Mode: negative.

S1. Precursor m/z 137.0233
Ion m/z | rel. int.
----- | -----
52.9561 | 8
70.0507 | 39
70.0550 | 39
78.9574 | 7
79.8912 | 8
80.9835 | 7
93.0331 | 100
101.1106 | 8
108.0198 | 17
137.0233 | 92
Reads as inorganic or metal-containing ion. A better scan would help confirm this. The spectrum may be mixed. Observed at 585 s. CE 21.5.

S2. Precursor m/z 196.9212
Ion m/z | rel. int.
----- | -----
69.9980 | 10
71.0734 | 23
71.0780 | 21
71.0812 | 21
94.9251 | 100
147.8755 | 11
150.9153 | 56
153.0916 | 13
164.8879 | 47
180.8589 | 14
Reads as inorganic or metal-containing ion. Observed at 586 s. CE 21.5.

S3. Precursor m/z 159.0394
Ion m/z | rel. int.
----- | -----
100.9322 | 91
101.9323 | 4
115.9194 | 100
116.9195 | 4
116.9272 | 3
Reads as inorganic or metal-containing ion. The spectrum may be mixed. Observed at 587 s. CE 21.5.

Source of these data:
Sample origin: Solanum lycopersicum
MS platform: Thermo Q Exactive Plus Orbitrap
Treatment: hypoxia (48 h waterlogging)
Strain: Moneymaker
Extract: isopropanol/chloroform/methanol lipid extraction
Method: C30 reversed phase, negative mode
Material: roots
Sample: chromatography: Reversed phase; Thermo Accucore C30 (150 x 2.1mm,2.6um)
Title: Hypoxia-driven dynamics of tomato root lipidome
